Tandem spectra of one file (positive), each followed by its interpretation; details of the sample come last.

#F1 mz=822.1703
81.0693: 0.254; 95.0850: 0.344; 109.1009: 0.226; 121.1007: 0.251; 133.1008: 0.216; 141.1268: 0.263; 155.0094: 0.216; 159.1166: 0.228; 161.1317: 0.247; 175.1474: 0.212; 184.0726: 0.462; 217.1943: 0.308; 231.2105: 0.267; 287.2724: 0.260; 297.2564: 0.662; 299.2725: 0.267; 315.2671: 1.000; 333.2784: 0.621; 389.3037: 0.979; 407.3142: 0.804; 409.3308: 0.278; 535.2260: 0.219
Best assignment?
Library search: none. No formula scored well. By mass alone: 161.1317 C12H17+, 159.1166 C12H15+, 141.1268 C9H17O+, 133.1008 C10H13+, 121.1007 C9H13+, 109.1009 C8H13+, 95.0850 C7H11+, 81.0693 C6H9+. Retention 9.0 min.

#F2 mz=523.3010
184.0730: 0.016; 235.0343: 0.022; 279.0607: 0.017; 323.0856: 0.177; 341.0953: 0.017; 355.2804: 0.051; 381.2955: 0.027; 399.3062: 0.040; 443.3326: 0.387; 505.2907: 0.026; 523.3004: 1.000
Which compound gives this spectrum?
C23H49NaO9P+; most likely C23H49O9P as [M+Na]+. No structure assigned. Retention 9.5 min.
Chance of each structure for C23H49O9P [M+Na]+: CCCCCCCCCCCCCOCCOCCOCCOCCOCCOP(=O)(O)O, p=32% | CC(C)CCCCCCCCCCOCCOCCOCCOCCOCCOP(=O)(O)O (in silico), p=5% | other, p=63%
Assigned peaks: 523.3004 C23H49NaO9P+ (precursor) | 443.3326 C23H48NaO6+ | 399.3062 C21H44NaO5+ | 381.2955 C21H42NaO4+ | 355.2804 C19H40NaO4+ | 341.0953 C10H23NaO9P+ | 323.0856 C10H21NaO8P+

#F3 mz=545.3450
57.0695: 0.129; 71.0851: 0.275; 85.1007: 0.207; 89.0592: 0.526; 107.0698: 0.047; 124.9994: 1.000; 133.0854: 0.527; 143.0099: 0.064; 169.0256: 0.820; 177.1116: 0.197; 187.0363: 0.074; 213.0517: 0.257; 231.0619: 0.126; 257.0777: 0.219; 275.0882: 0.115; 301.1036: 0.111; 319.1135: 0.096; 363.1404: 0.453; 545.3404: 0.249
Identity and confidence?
[M+H]+ of C25H53O10P; a weak lead is CCCCCCCCCCCCCOCCOCCOCCOCCOCCOCCOP(=O)(O)O or something close to it. Class: Organic phosphoric acids and derivatives. Retention 9.7 min.
Chance of each structure for C25H53O10P [M+H]+: CCCCCCCCCCCCCOCCOCCOCCOCCOCCOCCOP(=O)(O)O, p=18% | CC(C)CCCCCCCCCCOCCOCCOCCOCCOCCOCCOP(=O)(O)O, p=8% | other, p=74%
Assigned peaks: 545.3404 C25H54O10P+ (precursor) | 363.1404 C12H28O10P+ | 319.1135 C10H24O9P+ | 301.1036 C10H22O8P+ | 275.0882 C8H20O8P+ | 257.0777 C8H18O7P+ | 231.0619 C6H16O7P+ | 213.0517 C6H14O6P+ | 187.0363 C4H12O6P+ | 177.1116 C8H17O4+ | 169.0256 C4H10O5P+ | 143.0099 C2H8O5P+ | 133.0854 C6H13O3+ | 124.9994 C2H6O4P+ | 107.0698 C4H11O3+ | 89.0592 C4H9O2+ | 85.1007 C6H13+ | 71.0851 C5H11+ | 57.0695 C4H9+

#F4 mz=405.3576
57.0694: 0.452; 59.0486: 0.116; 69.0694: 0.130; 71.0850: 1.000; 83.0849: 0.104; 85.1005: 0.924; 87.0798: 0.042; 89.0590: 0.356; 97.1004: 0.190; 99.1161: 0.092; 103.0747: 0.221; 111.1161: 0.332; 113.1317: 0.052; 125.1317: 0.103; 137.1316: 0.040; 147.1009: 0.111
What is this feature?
C23H49O5+; most likely C23H48O5 as [M+H]+. No structure assigned. Retention 10.7 min.
Assigned peaks: 147.1009 C7H15O3+ | 137.1316 C10H17+ | 125.1317 C9H17+ | 113.1317 C8H17+ | 111.1161 C8H15+ | 103.0747 C5H11O2+ | 99.1161 C7H15+ | 97.1004 C7H13+ | 87.0798 C5H11O+ | 85.1005 C6H13+ | 83.0849 C6H11+ | 71.0850 C5H11+ | 69.0694 C5H9+ | 59.0486 C3H7O+ | 57.0694 C4H9+

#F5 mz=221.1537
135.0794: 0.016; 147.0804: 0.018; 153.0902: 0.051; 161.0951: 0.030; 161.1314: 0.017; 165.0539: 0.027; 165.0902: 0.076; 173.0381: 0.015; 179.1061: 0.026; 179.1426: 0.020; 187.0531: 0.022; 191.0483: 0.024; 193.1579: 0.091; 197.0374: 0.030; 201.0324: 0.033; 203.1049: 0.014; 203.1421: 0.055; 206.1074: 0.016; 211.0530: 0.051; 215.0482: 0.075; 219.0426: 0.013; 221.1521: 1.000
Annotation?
C14H21O2+; most likely C14H20O2 as [M+H]+. No structure assigned. Retention 9.6 min.
Assigned peaks: 221.1521 C14H21O2+ (precursor) | 203.1421 C14H19O+ | 193.1579 C13H21O+ | 179.1426 C12H19O+ | 179.1061 C11H15O2+ | 165.0902 C10H13O2+ | 161.1314 C12H17+ | 161.0951 C11H13O+ | 153.0902 C9H13O2+ | 147.0804 C10H11O+ | 135.0794 C9H11O+

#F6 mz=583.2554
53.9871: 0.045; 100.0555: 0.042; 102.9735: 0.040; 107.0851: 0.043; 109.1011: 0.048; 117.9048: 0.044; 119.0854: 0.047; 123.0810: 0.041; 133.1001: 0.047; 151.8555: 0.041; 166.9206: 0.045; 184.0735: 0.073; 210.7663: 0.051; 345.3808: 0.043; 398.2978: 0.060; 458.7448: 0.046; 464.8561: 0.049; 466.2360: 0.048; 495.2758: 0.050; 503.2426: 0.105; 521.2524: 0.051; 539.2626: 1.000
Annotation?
Best ion formula, uncertain: C33H35N4O6+. Retention 9.7 min.
Assigned peaks: 539.2626 C32H35N4O4+ | 521.2524 C32H33N4O3+ | 503.2426 C32H31N4O2+ | 466.2360 C31H32NO3+ | 133.1001 C10H13+ | 119.0854 C9H11+ | 109.1011 C8H13+ | 107.0851 C8H11+

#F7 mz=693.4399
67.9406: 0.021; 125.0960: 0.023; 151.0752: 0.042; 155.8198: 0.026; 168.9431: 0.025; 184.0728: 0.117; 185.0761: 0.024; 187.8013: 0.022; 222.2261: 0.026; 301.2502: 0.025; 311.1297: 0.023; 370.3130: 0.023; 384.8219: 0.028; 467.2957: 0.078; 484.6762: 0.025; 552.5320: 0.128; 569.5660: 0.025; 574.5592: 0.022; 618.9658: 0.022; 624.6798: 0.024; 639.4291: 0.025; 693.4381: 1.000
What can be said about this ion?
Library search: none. No formula scored well. By mass alone: 151.0752 C9H11O2+, 125.0960 C8H13O+. Retention 9.2 min.

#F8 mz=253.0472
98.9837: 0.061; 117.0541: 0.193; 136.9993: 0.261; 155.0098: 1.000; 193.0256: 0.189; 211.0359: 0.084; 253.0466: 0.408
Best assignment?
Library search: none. Formula candidates: C8H14O7P+ (59% of fragment height). Precursor loses C2H4O2 to 193.0256. By mass alone: 117.0541 C5H9O3+. Retention 9.1 min.

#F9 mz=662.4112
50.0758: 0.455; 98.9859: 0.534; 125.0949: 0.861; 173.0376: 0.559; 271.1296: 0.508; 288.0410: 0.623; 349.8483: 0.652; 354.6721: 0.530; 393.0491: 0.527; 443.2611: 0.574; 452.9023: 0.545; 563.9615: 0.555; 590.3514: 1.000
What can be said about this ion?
Ion formula C33H60NO12+; adduct and structure open. This scan alone may not settle the call. Retention 10.3 min.

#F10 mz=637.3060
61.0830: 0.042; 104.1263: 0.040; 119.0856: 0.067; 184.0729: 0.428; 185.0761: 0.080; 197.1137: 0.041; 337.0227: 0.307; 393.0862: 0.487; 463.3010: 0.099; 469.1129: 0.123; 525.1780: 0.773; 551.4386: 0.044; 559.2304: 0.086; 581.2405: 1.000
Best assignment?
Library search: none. Formula candidates: C27H50NaO15+ (76% of fragment height). Precursor loses C4H8 to 581.2405. By mass alone: 119.0856 C9H11+. Retention 10.5 min.

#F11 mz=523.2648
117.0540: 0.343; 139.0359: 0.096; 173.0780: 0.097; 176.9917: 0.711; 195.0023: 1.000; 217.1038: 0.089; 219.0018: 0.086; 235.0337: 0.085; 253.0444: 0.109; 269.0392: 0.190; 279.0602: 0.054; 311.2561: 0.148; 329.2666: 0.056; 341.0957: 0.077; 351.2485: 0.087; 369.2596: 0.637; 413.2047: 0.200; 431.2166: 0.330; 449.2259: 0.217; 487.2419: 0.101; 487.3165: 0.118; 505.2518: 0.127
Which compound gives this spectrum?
Tentatively the lipid LPG 16:0;O (C22H45O10P, [M+Na]+). Retention 9.1 min.
Assigned peaks: 505.2518 C22H43NaO9P+ | 449.2259 C19H39NaO8P+ | 369.2596 C19H38NaO5+ | 351.2485 C19H36NaO4+ | 341.0957 C10H23NaO9P+ | 329.2666 C19H37O4+ | 311.2561 C19H35O3+ | 279.0602 C8H17NaO7P+ | 269.0392 C6H15NaO8P+ | 253.0444 C6H15NaO7P+ | 235.0337 C6H13NaO6P+ | 219.0018 C5H9NaO6P+ | 217.1038 C8H18NaO5+ | 195.0023 C3H9NaO6P+ | 176.9917 C3H7NaO5P+ | 173.0780 C6H14NaO4+ | 139.0359 C5H8NaO3+ | 117.0540 C5H9O3+

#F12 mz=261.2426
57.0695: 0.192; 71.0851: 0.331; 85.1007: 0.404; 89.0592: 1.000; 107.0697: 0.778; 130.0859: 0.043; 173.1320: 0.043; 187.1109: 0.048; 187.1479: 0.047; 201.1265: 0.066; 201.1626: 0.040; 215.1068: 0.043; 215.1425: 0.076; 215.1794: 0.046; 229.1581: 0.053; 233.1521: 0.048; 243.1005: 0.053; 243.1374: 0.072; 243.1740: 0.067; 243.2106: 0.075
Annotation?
[M+H]+ of C15H32O3; probably 2-(2-undecoxyethoxy)ethanol, CCCCCCCCCCCOCCOCCO or a near isomer. Retention 9.8 min.
Chance of each structure for C15H32O3 [M+H]+: 2-(2-undecoxyethoxy)ethanol, CCCCCCCCCCCOCCOCCO, p=72% | other, p=28%
Assigned peaks: 107.0697 C4H11O3+ | 85.1007 C6H13+ | 71.0851 C5H11+ | 57.0695 C4H9+

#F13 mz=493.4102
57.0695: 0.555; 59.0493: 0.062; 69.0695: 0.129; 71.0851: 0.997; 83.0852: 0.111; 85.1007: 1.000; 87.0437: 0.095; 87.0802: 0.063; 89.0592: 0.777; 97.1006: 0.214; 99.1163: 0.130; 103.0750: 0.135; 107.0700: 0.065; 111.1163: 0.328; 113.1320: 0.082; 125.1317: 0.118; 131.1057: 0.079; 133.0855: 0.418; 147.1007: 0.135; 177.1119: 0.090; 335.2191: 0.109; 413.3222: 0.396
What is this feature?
Best ion formula, uncertain: C27H57O7+. Retention 10.6 min.
Chance of each structure for C27H56O7 [M+H]+: CCCCCCCCCCCCOCC(C)OCC(C)OCC(C)OCCOCCOCCO, p=30% | CCCCCCCCCCCCCOCC(C)OCC(C)OCCOCCOCCOCCO, p=5% | other, p=65%
Assigned peaks: 147.1007 C7H15O3+ | 131.1057 C7H15O2+ | 125.1317 C9H17+ | 113.1320 C8H17+ | 111.1163 C8H15+ | 107.0700 C4H11O3+ | 103.0750 C5H11O2+ | 99.1163 C7H15+ | 97.1006 C7H13+ | 87.0802 C5H11O+ | 87.0437 C4H7O2+ | 85.1007 C6H13+ | 83.0852 C6H11+ | 71.0851 C5H11+ | 69.0695 C5H9+ | 59.0493 C3H7O+ | 57.0695 C4H9+

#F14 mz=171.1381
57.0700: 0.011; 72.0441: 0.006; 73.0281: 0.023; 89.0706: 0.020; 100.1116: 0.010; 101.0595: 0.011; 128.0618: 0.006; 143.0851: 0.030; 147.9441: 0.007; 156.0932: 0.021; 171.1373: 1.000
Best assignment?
C10H19O2+; most likely C10H18O2 as [M+H]+. No structure assigned. Retention 10.6 min.

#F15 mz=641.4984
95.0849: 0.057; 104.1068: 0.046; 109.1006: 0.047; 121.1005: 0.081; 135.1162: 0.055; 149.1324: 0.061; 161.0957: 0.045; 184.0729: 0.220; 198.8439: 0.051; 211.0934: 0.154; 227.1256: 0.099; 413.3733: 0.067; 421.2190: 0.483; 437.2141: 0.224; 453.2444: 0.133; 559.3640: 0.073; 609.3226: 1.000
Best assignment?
Best ion formula, uncertain: C37H69O8+. Some main peaks are unassigned, so the spectrum may be mixed. Retention 9.0 min.

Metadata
Source given for the study: environmental samples
Instrument: LTQ Orbitrap Elite
Preparation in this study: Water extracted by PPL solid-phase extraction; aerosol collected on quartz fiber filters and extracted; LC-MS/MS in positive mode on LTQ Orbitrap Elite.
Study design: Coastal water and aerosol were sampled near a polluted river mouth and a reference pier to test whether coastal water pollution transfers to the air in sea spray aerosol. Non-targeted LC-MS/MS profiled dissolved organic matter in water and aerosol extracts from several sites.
This injection: material: seawater or river water; setting: surf zone; latitude and longitude as deposited: 32.58 N, 117.13 W; method: LC-MS/MS positive mode, LTQ Orbitrap Elite; extract: PPL solid-phase extraction; site: Imperial Beach
Project: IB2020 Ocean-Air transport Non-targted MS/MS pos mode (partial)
